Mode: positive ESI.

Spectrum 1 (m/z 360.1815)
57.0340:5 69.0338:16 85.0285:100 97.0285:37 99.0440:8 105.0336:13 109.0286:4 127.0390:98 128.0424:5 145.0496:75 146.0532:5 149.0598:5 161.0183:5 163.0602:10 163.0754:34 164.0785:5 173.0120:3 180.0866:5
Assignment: Tentatively Di(propylene glycol) dibenzoate, CC(COCC(C)OC(=O)c1ccccc1)OC(=O)c1ccccc1 or a related isomer (C20H22O5, [M+NH4]+). Likely class: Benzene and substituted derivatives. A better scan would help confirm this. RT 0.5 min.
Assigned peaks: m/z 57.0340 C3H5O+ | m/z 69.0338 C4H5O+ | m/z 85.0285 C4H5O2+ | m/z 97.0285 C5H5O2+ | m/z 99.0440 C5H7O2+ | m/z 105.0336 C7H5O+ | m/z 127.0390 C6H7O3+ | m/z 145.0496 C6H9O4+ | m/z 149.0598 C9H9O2+ | m/z 163.0602 C6H11O5+ | m/z 163.0754 C10H11O2+ | m/z 180.0866 C6H14NO5+
Structure candidates for C20H22O5 [M+NH4]+, most likely first: Di(propylene glycol) dibenzoate, CC(COCC(C)OC(=O)c1ccccc1)OC(=O)c1ccccc1 0.26 | 2-(2-benzoyloxypropoxy)propyl benzoate, CC(COC(=O)c1ccccc1)OCC(C)OC(=O)c1ccccc1 0.13 | 2-(1-benzoyloxypropan-2-yloxy)propyl benzoate, CC(COC(=O)c1ccccc1)OC(C)COC(=O)c1ccccc1 0.07 | 3-(3-benzoyloxypropoxy)propyl benzoate, O=C(OCCCOCCCOC(=O)c1ccccc1)c1ccccc1 0.04 | something else 0.50

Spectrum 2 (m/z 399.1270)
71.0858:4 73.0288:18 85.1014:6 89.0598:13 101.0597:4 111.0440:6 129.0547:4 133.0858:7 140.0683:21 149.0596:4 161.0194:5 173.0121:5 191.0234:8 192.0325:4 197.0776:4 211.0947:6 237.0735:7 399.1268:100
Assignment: Ion formula probably C16H24NaO10+. RT 0.5 min.
Assigned peaks: m/z 71.0858 C5H11+ | m/z 73.0288 C3H5O2+ | m/z 85.1014 C6H13+ | m/z 89.0598 C4H9O2+ | m/z 101.0597 C5H9O2+ | m/z 111.0440 C6H7O2+ | m/z 129.0547 C6H9O3+ | m/z 133.0858 C6H13O3+ | m/z 149.0596 C9H9O2+ | m/z 197.0776 C8H14NaO4+ | m/z 211.0947 C9H16NaO4+ | m/z 237.0735 C10H14NaO5+ | m/z 399.1268 precursor

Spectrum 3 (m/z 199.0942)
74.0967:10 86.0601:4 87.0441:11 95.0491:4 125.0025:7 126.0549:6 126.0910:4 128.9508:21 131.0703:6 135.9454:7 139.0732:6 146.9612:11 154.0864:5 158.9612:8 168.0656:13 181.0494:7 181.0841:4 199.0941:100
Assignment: Losses from the precursor: H2O to 181.0841, C2H4O2 to 139.0732. By mass alone: 87.0441 C4H7O2+. RT 0.5 min.

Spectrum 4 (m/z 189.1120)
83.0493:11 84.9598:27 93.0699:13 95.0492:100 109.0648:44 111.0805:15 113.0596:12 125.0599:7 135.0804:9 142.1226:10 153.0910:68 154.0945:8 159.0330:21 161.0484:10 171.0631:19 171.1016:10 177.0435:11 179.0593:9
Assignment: Likely formula C9H16O4 ([M+H]+, ion C9H17O4+). RT 0.5 min.
Assigned peaks: m/z 83.0493 C5H7O+ | m/z 93.0699 C7H9+ (loss of C2H8O4) | m/z 95.0492 C6H7O+ (loss of C3H10O3) | m/z 109.0648 C7H9O+ (loss of C2H8O3) | m/z 111.0805 C7H11O+ (loss of C2H6O3) | m/z 113.0596 C6H9O2+ (loss of C3H8O2) | m/z 125.0599 C7H9O2+ (loss of C2H8O2) | m/z 135.0804 C9H11O+ (loss of 3 H2O) | m/z 153.0910 C9H13O2+ (loss of 2 H2O) | m/z 171.1016 C9H15O3+ (loss of H2O)

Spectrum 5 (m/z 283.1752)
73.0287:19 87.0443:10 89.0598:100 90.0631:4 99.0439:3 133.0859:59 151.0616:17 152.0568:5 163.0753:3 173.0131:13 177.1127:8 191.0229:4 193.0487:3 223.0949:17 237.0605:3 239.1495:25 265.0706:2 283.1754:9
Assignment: Likely Hexaethylene glycol, OCCOCCOCCOCCOCCOCCO or a close isomer (C12H26O7, [M+H]+). Likely class: Organooxygen compounds. RT 0.5 min.
Assigned peaks: m/z 73.0287 C3H5O2+ | m/z 87.0443 C4H7O2+ | m/z 89.0598 C4H9O2+ | m/z 133.0859 C6H13O3+ | m/z 177.1127 C8H17O4+ | m/z 239.1495 C10H23O6+ (loss of C2H4O) | m/z 283.1754 precursor
Structure candidates for C12H26O7 [M+H]+, most likely first: Hexaethylene glycol, OCCOCCOCCOCCOCCOCCO 0.43 | something else 0.57

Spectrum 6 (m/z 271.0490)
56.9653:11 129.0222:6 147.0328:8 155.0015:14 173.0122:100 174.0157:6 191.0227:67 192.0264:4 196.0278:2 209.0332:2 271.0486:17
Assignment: Likely metal adduct ion. RT 0.5 min.

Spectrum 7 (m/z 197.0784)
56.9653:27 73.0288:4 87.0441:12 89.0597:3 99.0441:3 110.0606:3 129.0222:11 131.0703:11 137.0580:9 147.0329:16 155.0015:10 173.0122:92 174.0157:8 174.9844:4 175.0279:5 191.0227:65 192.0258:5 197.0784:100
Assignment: Ion formula probably C8H14NaO4+. A better scan would help confirm this. Much of the strong signal is not assigned to this ion. RT 0.5 min.

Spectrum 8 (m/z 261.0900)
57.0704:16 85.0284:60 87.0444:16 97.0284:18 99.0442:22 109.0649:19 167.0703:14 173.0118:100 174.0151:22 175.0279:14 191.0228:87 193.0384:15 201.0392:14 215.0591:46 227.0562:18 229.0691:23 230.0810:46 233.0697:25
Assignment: By mass alone: 87.0444 C4H7O2+, 85.0284 C4H5O2+, 57.0704 C4H9+. RT 0.5 min.

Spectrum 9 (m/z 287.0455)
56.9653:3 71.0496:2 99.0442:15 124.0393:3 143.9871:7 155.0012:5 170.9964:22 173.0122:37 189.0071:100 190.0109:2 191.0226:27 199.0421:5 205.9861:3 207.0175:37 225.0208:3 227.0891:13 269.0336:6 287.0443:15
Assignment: Tentative formulas, best first: C9H11N4O5S+ (89% of fragment height). RT 0.5 min.

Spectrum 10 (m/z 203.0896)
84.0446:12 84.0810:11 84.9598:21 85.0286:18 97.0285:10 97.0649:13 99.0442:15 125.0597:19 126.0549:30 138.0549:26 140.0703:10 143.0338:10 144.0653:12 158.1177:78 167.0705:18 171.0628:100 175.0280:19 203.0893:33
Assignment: Losses from the precursor: CH4O to 171.0628. By mass alone: 144.0653 C6H10NO3+, 85.0286 C4H5O2+, 84.0810 C5H10N+, 84.0446 C4H6NO+. RT 0.5 min.

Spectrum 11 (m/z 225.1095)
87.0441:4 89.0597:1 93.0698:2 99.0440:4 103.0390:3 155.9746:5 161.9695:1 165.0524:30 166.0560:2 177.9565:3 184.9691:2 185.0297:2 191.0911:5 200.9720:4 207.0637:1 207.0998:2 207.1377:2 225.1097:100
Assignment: Likely formula C10H18O4 ([M+Na]+, ion C10H18NaO4+). RT 0.5 min.
Assigned peaks: m/z 87.0441 C4H7O2+ | m/z 93.0698 C7H9+ | m/z 99.0440 C5H7O2+ | m/z 103.0390 C4H7O3+ | m/z 165.0524 C7H10NaO3+ (loss of C3H8O) | m/z 207.0998 C10H16NaO3+ (loss of H2O) | m/z 225.1097 precursor

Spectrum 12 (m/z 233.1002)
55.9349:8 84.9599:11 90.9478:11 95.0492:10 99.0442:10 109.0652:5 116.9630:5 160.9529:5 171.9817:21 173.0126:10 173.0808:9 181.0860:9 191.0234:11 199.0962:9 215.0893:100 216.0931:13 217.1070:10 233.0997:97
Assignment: Likely formula C8H18O6 ([M+Na]+, ion C8H18NaO6+). A better scan would help confirm this. RT 0.5 min.
Assigned peaks: m/z 95.0492 C6H7O+ | m/z 99.0442 C5H7O2+ | m/z 109.0652 C7H9O+ | m/z 173.0808 C8H13O4+ (loss of H5NaO2) | m/z 215.0893 C8H16NaO5+ (loss of H2O) | m/z 233.0997 precursor

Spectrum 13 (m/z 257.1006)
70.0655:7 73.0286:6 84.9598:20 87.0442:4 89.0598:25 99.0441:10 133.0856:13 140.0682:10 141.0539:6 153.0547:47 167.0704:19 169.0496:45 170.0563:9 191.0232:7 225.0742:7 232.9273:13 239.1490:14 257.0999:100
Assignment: Losses from the precursor: CH4O to 225.0742. By mass alone: 89.0598 C4H9O2+, 87.0442 C4H7O2+, 73.0286 C3H5O2+, 70.0655 C4H8N+. Often a marker: 89.0598 (polyethylene glycol unit), 70.0655 (proline immonium); isomers are possible. RT 0.5 min.

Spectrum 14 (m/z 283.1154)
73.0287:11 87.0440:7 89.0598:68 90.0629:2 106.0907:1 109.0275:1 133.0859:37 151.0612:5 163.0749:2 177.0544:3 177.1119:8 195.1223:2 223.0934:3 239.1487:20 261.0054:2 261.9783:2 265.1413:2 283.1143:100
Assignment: Ion formula probably C12H20NaO6+. RT 0.5 min.
Assigned peaks: m/z 73.0287 C3H5O2+ | m/z 87.0440 C4H7O2+ | m/z 89.0598 C4H9O2+ | m/z 133.0859 C6H13O3+ | m/z 151.0612 C5H11O5+ | m/z 177.0544 C10H9O3+ | m/z 177.1119 C8H17O4+ | m/z 223.0934 C10H16NaO4+ (loss of C2H4O2) | m/z 283.1143 precursor

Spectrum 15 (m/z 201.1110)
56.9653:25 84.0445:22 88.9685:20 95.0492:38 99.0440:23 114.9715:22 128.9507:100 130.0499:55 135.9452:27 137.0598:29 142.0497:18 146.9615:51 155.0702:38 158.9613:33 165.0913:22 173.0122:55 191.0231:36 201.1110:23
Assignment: Ion formula probably C10H17O4+. This ion alone may not settle the call. Much of the strong signal is not assigned to this ion. RT 0.6 min.

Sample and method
Sample origin: Homo sapiens
Instrument: Q Exactive
Run details: time: day 7; method: C18 reverse phase, positive ESI, Q Exactive; extract: ethanol-water (9:1); material: oral cavity swab
